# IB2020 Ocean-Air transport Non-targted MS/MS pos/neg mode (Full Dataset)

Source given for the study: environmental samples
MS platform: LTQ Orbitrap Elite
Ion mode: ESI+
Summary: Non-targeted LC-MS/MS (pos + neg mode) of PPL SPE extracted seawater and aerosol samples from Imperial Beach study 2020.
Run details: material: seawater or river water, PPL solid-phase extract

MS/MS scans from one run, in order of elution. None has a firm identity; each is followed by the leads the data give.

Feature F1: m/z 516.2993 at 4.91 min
117.0537 100 C5H9O3+
161.0793 11 C7H13O4+
516.2955 10 C22H46NO12+ precursor
118.0565 4
160.1731 4
233.0164 3
264.1074 3
235.9857 3
228.2898 2
219.8875 2
145.9532 2
92.9759 2
54.9086 2
Assignment: Ion C22H46NO12+, likely [M+NH4]+ of C22H42O12; structure open. Likely class: Carboxylic acids and derivatives.
Possible structures for C22H42O12 [M+NH4]+ (probability): CCOC(=O)CCOCCOCCOCCOCCOCCOCCOCCOCC(=O)OC (46%); none of these (54%)

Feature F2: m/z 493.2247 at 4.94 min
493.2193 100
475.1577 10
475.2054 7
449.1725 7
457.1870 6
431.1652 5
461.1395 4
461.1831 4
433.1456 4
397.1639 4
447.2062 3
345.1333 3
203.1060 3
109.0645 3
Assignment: Tentative composition C20H38NaO12+. This ion alone may not settle the call.

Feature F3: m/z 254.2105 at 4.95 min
254.2098 100 C15H28NO2+ precursor
118.0855 75 C5H12NO2+
186.1478 72 C10H20NO2+
101.0590 34 C5H9O2+
69.0693 20 C5H9+
184.1321 16 C10H18NO2+
182.0141 14
222.0939 11
130.0855 10 C6H12NO2+
158.0143 6
194.1167 5
116.0700 4 C5H10NO2+
222.1116 4
206.0143 3
Assignment: Tentative composition C15H28NO2+.

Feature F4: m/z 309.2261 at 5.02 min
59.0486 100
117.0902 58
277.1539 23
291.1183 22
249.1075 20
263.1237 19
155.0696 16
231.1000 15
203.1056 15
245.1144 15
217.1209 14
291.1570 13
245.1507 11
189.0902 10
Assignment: Ion C15H33O6+, likely [M+H]+ of C15H32O6; structure open.

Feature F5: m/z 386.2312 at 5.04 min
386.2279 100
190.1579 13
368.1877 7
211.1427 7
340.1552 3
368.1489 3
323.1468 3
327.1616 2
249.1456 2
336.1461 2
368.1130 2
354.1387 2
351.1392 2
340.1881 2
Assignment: Tentative composition C23H32NO4+.

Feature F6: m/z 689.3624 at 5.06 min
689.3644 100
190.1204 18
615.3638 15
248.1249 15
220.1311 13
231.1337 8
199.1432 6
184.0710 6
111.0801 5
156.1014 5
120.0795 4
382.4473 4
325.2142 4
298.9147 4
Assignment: By mass alone: 120.0795 C8H10N+, 111.0801 C7H11O+. Possible markers: 120.0795 (phenylalanine immonium).

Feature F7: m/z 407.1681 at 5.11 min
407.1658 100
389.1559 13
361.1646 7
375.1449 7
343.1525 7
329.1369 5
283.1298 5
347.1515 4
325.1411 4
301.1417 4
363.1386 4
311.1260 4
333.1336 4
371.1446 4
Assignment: Ion C21H27O8+, likely [M+H]+ of C21H26O8; structure open.

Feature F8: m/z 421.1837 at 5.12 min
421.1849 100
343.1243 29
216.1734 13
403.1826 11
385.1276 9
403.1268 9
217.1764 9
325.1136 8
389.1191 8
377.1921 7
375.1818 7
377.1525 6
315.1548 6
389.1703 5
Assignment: Ion C22H29O8+, likely [M+H]+ of C22H28O8; structure open.

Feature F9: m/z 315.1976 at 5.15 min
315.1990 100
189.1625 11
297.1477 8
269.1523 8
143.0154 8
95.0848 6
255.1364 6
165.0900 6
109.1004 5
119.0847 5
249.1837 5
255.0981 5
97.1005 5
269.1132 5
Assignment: By mass alone: 109.1004 C8H13+, 97.1005 C7H13+, 95.0848 C7H11+.

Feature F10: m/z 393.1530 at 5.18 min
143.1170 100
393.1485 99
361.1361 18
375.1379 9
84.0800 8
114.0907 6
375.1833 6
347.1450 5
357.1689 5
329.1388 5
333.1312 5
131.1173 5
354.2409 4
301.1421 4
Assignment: By mass alone: 143.1170 C7H15N2O+, 114.0907 C6H12NO+, 84.0800 C5H10N+.

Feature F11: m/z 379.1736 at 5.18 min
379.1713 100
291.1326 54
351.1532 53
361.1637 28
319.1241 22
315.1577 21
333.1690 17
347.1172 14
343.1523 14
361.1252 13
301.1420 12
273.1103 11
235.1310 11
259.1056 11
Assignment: Ion C20H27O7+, likely [M+H]+ of C20H26O7; structure open.

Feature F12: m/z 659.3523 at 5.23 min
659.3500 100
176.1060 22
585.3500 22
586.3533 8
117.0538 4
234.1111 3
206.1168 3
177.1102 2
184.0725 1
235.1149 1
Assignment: Losses from the precursor: C2H2O3 to 585.3500. By mass alone: 117.0538 C5H9O3+.

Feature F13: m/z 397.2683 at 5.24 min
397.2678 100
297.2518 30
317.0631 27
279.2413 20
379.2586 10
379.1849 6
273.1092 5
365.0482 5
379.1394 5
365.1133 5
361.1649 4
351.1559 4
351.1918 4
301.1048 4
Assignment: Tentative composition C21H37N2O5+. A better scan would help confirm this.

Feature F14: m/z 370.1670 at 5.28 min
128.0521 100 C6H10NS+
84.0437 50 C4H6NO+
127.0747 22 C7H11O2+
184.0782 16 C9H14NOS+
94.0644 12 C6H8N+
109.0641 9 C7H9O+
118.0314 8 C4H8NOS+
67.0537 7 C5H7+
310.1457 6 C16H24NO3S+
254.1198 5 C13H20NO2S+
129.0557 5
167.0517 5 C9H11OS+
220.1321 4 C13H18NO2+
116.0157 4 C4H6NOS+
Assignment: Ion C18H28NO5S+, likely [M+H]+ of C18H27NO5S; structure open.

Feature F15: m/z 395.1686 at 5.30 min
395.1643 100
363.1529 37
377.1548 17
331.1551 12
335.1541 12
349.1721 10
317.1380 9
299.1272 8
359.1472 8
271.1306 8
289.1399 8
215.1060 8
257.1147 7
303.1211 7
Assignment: Losses from the precursor: 2 H2O to 359.1472, C6H12O6 to 215.1060.

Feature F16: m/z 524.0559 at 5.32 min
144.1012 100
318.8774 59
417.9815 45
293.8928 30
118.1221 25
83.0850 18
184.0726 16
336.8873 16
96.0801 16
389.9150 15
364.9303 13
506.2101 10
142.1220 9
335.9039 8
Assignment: By mass alone: 144.1012 C7H14NO2+, 142.1220 C8H16NO+, 118.1221 C6H16NO+, 96.0801 C6H10N+, 83.0850 C6H11+.

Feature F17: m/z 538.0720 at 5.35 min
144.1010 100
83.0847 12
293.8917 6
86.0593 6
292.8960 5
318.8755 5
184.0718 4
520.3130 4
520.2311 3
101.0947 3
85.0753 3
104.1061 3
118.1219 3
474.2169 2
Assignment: By mass alone: 144.1010 C7H14NO2+, 86.0593 C4H8NO+, 83.0847 C6H11+.

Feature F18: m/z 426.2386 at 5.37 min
408.2276 100 C23H35ClNO3+
409.2320 14
301.1534 4
Assignment: Ion C23H37ClNO4+, likely [M+H]+ of C23H36ClNO4; structure open.
Possible structures for C23H36ClNO4 [M+H]+ (probability): CC(=CCC1CCCC2(CCCC2C(C)C=CC(O)C=C(Cl)CCO)N1)C(=O)O (45%); none of these (55%)

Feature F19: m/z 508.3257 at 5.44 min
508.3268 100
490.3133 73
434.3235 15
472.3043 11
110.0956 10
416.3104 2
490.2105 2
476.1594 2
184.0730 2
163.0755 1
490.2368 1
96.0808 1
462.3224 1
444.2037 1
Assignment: Losses from the precursor: H2O to 490.3133, C2H2O3 to 434.3235. Ranked ion formulas (unconfirmed): C28H46NO7+ (56% of fragment height). Top candidate: [M+H]+ of C28H45NO7. Assuming C28H46NO7+: assigned ions: 490.3133 C28H44NO6+, 434.3235 C26H44NO4+, 110.0956 C7H12N+.

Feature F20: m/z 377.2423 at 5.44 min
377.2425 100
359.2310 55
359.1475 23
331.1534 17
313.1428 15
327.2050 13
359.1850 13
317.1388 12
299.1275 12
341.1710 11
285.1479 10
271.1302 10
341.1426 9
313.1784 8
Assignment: Tentative composition C21H33N2O4+.

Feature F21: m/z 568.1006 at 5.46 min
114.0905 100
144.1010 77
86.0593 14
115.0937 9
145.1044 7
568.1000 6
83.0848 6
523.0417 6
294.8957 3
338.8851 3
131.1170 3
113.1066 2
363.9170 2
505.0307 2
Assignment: By mass alone: 144.1010 C7H14NO2+, 114.0905 C6H12NO+, 86.0593 C4H8NO+, 83.0848 C6H11+.

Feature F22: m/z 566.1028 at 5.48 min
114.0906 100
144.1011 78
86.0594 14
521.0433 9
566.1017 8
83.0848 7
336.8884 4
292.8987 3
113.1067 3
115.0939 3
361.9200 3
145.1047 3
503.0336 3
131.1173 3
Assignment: By mass alone: 144.1011 C7H14NO2+, 114.0906 C6H12NO+, 86.0594 C4H8NO+, 83.0848 C6H11+.

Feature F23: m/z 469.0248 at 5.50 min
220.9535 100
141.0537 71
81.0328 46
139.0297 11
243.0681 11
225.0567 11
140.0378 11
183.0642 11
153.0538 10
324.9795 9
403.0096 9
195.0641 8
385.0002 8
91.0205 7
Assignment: By mass alone: 153.0538 C8H9O3+, 141.0537 C7H9O3+, 81.0328 C5H5O+.

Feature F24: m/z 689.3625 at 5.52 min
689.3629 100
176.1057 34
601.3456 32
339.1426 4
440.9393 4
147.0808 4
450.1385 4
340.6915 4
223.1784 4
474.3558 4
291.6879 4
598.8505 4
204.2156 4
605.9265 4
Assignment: Ranked ion formulas (unconfirmed): C36H53N2O11+ (50% of fragment height).

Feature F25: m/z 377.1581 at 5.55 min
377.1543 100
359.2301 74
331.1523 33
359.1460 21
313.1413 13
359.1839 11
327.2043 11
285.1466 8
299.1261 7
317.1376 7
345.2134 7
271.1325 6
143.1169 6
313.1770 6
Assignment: Losses from the precursor: H2O to 359.1460, CH2O2 to 331.1523, CH2O2 + H2O to 313.1413. By mass alone: 143.1169 C7H15N2O+.

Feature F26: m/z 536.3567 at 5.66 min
536.3549 100 C30H50NO7+ precursor
518.3444 36 C30H48NO6+
519.3477 18
474.3170 4 C28H44NO5+
500.3333 4 C30H46NO5+
501.3371 2
475.3235 2
386.3018 1
296.1840 1
404.3113 1
492.3304 1
368.2894 1
482.3167 1
520.3464 1
Assignment: Tentative composition C30H50NO7+.

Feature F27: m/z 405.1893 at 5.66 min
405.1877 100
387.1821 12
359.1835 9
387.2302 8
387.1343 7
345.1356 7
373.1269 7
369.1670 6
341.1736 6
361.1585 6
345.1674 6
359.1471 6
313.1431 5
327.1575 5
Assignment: Composition C22H29O7+; not identified further.

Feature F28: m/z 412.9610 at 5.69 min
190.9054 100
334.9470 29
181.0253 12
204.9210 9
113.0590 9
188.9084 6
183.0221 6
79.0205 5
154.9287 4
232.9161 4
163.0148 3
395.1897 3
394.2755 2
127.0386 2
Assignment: Reads as inorganic or metal-containing ion.

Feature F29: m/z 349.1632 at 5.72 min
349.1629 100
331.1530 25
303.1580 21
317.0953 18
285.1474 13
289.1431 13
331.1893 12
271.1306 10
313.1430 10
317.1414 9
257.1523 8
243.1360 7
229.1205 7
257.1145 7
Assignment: Composition C19H25O6+; not identified further. A better scan would help confirm this.
